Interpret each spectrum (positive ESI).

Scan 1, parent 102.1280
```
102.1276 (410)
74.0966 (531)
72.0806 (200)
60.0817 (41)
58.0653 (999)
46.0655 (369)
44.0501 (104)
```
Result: [M+H]+ of C6H15N, probably Triethylamine, CCN(CC)CC. Class: Organonitrogen compounds. (p = 0.80).
Possible structures for C6H15N [M+H]+ (probability): Triethylamine, CCN(CC)CC (0.80); other (0.20)
Peaks: 102.1276: precursor; 74.0966: C4H12N+; 72.0806: C4H10N+; 58.0653: C3H8N+; 46.0655: C2H8N+; 44.0501: C2H6N+

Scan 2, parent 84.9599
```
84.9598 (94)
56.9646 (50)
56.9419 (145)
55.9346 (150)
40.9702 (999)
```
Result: Reads as inorganic or metal-containing ion. (p = 0.80).

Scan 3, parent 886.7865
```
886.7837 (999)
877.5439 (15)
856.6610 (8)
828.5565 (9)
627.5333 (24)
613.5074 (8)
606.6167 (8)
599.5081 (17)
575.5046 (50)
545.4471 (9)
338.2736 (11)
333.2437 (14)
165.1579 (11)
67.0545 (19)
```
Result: Ion formula C56H104NO6+; adduct and structure open.

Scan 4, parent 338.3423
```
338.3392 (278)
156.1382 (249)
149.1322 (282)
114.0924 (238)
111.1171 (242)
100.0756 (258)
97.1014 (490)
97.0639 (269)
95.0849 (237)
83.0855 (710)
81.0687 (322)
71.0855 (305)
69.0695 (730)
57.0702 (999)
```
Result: Ranked ion formulas (unconfirmed): C22H44NO+ (74% of fragment height). The first would be C22H43NO as [M+H]+. Under C22H44NO+: main product ions: 156.1382 C9H18NO+, 149.1322 C11H17+, 111.1171 C8H15+, 100.0756 C5H10NO+, 97.1014 C7H13+, 97.0639 C6H9O+, 95.0849 C7H11+, 83.0855 C6H11+, 71.0855 C5H11+, 69.0695 C5H9+, 57.0702 C4H9+. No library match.

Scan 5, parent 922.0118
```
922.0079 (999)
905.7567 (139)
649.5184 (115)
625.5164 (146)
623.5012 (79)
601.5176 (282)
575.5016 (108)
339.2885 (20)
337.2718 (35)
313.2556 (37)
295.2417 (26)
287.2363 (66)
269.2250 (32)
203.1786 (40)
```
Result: No formula scored well. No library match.

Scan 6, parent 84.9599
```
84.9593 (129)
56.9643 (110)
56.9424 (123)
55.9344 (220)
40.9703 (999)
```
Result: Reads as inorganic or metal-containing ion. (p = 0.80).

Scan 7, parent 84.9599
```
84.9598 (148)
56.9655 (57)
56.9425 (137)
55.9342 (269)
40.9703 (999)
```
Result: Reads as inorganic or metal-containing ion. (p = 0.80).

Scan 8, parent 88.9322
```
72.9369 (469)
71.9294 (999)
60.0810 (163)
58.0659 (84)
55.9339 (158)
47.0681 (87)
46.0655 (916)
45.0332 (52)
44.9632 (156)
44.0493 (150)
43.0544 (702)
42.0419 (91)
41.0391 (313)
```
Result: Likely iron adduct ion: FeHO2+. (p = 0.97).

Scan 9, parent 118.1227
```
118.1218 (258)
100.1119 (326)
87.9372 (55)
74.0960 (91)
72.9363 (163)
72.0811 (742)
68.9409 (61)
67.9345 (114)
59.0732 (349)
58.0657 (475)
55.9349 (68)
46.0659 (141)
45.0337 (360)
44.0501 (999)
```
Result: [M+H]+ of C6H15NO, probably N,N-Diethylethanolamine, CCN(CC)CCO. Class: Organonitrogen compounds. (p = 0.78).
Possible structures for C6H15NO [M+H]+ (probability): N,N-Diethylethanolamine, CCN(CC)CCO (0.78); other (0.22)
Peaks: 118.1218: precursor; 100.1119: C6H14N+; 74.0960: C4H12N+; 72.0811: C4H10N+; 58.0657: C3H8N+; 46.0659: C2H8N+; 45.0337: C2H5O+; 44.0501: C2H6N+

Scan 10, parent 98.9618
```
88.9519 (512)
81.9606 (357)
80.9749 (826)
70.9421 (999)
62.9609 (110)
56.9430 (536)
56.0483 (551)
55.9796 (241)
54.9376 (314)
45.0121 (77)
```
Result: Reads as inorganic or metal-containing ion. (p = 0.65).

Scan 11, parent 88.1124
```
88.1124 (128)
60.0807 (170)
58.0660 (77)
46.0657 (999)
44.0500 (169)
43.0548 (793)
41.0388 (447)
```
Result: Ion C5H14N+, likely [M+H]+ of C5H13N; structure open. Class: Organonitrogen compounds. (p = 0.89).
Possible structures for C5H13N [M+H]+ (probability): N-ethylpropan-1-amine, CCCNCC (0.16); N,N-dimethylpropan-1-amine, CCCN(C)C (0.08); N-ethylpropan-2-amine, CCNC(C)C (0.04); methanidyl-methyl-propan-2-ylazanium, [CH2-][NH+](C)C(C)C (0.03); other (0.69)
Peaks: 88.1124: precursor; 60.0807: C3H10N+; 58.0660: C3H8N+; 46.0657: C2H8N+; 44.0500: C2H6N+; 43.0548: C3H7+; 41.0388: C3H5+

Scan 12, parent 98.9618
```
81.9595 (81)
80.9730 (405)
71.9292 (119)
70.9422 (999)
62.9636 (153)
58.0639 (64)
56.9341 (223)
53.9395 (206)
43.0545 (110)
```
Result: Reads as inorganic or metal-containing ion. (p = 0.80).

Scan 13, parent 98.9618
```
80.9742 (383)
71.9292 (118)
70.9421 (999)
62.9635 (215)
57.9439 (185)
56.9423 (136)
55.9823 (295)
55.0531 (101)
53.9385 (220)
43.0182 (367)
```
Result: Reads as inorganic or metal-containing ion. (p = 0.80).

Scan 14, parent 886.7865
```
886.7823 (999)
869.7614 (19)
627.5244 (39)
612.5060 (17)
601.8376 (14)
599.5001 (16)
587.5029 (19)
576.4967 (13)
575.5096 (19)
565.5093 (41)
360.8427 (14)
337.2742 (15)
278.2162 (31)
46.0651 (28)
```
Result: Ion formula C56H104NO6+; adduct and structure open.

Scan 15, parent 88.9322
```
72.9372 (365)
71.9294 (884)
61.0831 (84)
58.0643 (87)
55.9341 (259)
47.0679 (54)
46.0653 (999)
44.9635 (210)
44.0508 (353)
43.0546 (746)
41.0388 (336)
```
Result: Likely iron adduct ion: FeHO2+. (p = 0.97).

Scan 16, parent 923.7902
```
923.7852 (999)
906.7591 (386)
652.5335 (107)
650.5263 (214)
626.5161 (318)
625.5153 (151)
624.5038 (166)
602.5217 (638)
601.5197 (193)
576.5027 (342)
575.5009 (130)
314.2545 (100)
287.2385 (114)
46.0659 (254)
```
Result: Ion formula C59H104NO6+; adduct and structure open. The selected precursor is its M+1 isotope peak.

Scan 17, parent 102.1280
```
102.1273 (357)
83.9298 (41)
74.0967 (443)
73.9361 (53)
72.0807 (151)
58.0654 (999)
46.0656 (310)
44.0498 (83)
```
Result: [M+H]+ of C6H15N, probably Triethylamine, CCN(CC)CC. Class: Organonitrogen compounds. (p = 0.80).
Possible structures for C6H15N [M+H]+ (probability): Triethylamine, CCN(CC)CC (0.80); other (0.20)
Peaks: 102.1273: precursor; 74.0967: C4H12N+; 72.0807: C4H10N+; 58.0654: C3H8N+; 46.0656: C2H8N+; 44.0498: C2H6N+

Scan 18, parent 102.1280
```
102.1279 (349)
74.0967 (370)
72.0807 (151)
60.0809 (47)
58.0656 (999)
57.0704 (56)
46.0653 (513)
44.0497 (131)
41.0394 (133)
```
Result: [M+H]+ of C6H15N, probably Triethylamine, CCN(CC)CC. Class: Organonitrogen compounds. (p = 0.80).
Possible structures for C6H15N [M+H]+ (probability): Triethylamine, CCN(CC)CC (0.80); other (0.20)
Peaks: 102.1279: precursor; 74.0967: C4H12N+; 72.0807: C4H10N+; 60.0809: C3H10N+; 58.0656: C3H8N+; 57.0704: C4H9+; 46.0653: C2H8N+; 44.0497: C2H6N+; 41.0394: C3H5+

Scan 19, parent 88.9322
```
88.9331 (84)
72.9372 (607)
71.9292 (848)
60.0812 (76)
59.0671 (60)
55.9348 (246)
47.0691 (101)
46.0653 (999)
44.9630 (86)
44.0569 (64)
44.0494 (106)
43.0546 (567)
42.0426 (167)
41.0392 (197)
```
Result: Likely iron adduct ion: FeHO2+. (p = 0.97).

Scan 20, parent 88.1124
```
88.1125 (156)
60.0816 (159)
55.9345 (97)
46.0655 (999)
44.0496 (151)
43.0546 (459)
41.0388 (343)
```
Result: Ion C5H14N+, likely [M+H]+ of C5H13N; structure open. Class: Organonitrogen compounds. (p = 0.89).
Possible structures for C5H13N [M+H]+ (probability): N-ethylpropan-1-amine, CCCNCC (0.16); N,N-dimethylpropan-1-amine, CCCN(C)C (0.08); N-ethylpropan-2-amine, CCNC(C)C (0.04); methanidyl-methyl-propan-2-ylazanium, [CH2-][NH+](C)C(C)C (0.03); other (0.69)
Peaks: 88.1125: precursor; 60.0816: C3H10N+; 46.0655: C2H8N+; 44.0496: C2H6N+; 43.0546: C3H7+; 41.0388: C3H5+

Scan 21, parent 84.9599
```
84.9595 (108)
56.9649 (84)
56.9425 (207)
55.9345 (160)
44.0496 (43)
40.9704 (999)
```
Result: Reads as inorganic or metal-containing ion. (p = 0.80).

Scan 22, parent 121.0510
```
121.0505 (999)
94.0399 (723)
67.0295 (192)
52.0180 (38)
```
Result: [M+H]+ of C5H4N4, probably Purine, c1ncc2nc[nH]c2n1. (p = 0.86).
Possible structures for C5H4N4 [M+H]+ (probability): Purine, c1ncc2nc[nH]c2n1 (0.86); other (0.14)
Peaks: 121.0505: precursor; 94.0399: C4H4N3+; 67.0295: C3H3N2+; 52.0180: C3H2N+

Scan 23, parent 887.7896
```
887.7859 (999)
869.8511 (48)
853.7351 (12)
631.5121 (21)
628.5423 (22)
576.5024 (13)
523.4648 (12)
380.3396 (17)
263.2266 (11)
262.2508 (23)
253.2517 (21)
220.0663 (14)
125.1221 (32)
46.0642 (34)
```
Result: Ion formula probably C56H104NO6+. The selected precursor is its M+1 isotope peak.

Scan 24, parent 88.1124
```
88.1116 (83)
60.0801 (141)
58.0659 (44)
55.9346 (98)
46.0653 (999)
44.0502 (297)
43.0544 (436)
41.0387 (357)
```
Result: Ion C5H14N+, likely [M+H]+ of C5H13N; structure open. Class: Organonitrogen compounds. (p = 0.89).
Possible structures for C5H13N [M+H]+ (probability): N-ethylpropan-1-amine, CCCNCC (0.16); N,N-dimethylpropan-1-amine, CCCN(C)C (0.08); N-ethylpropan-2-amine, CCNC(C)C (0.04); methanidyl-methyl-propan-2-ylazanium, [CH2-][NH+](C)C(C)C (0.03); other (0.69)
Peaks: 88.1116: precursor; 60.0801: C3H10N+; 58.0659: C3H8N+; 46.0653: C2H8N+; 44.0502: C2H6N+; 43.0544: C3H7+; 41.0387: C3H5+

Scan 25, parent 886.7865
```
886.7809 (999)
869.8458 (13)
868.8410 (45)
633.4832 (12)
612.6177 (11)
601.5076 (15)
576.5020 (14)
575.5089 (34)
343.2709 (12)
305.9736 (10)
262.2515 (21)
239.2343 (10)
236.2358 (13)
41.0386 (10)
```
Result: Ion formula probably C56H104NO6+.

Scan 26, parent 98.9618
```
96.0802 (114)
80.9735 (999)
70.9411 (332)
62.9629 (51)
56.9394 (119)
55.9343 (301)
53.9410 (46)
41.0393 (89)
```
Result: Reads as inorganic or metal-containing ion. (p = 0.80).

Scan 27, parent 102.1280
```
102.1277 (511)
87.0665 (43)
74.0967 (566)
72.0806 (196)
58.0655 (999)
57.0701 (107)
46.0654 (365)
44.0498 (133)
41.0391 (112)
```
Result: [M+H]+ of C6H15N, probably Triethylamine, CCN(CC)CC. Class: Organonitrogen compounds. (p = 0.80).
Possible structures for C6H15N [M+H]+ (probability): Triethylamine, CCN(CC)CC (0.80); other (0.20)
Peaks: 102.1277: precursor; 74.0967: C4H12N+; 72.0806: C4H10N+; 58.0655: C3H8N+; 57.0701: C4H9+; 46.0654: C2H8N+; 44.0498: C2H6N+; 41.0391: C3H5+

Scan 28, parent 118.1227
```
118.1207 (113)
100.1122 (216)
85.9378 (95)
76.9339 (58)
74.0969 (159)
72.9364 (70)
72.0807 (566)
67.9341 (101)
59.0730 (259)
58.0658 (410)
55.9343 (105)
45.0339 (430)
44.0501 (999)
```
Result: [M+H]+ of C6H15NO, probably N,N-Diethylethanolamine, CCN(CC)CCO. Class: Organonitrogen compounds. (p = 0.77).
Possible structures for C6H15NO [M+H]+ (probability): N,N-Diethylethanolamine, CCN(CC)CCO (0.77); other (0.23)
Peaks: 100.1122: C6H14N+; 74.0969: C4H12N+; 72.0807: C4H10N+; 58.0658: C3H8N+; 45.0339: C2H5O+; 44.0501: C2H6N+

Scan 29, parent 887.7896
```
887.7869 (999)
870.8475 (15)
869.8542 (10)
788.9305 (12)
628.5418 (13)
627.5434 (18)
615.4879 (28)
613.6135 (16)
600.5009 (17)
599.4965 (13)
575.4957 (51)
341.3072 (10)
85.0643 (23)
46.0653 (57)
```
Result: Ion formula C56H104NO6+; adduct and structure open. The selected precursor is its M+1 isotope peak.

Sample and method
Sample origin: Homo sapiens
Instrument: 6545 Q-TOF LC/MS
Run details: dose: 25 uL injection
Data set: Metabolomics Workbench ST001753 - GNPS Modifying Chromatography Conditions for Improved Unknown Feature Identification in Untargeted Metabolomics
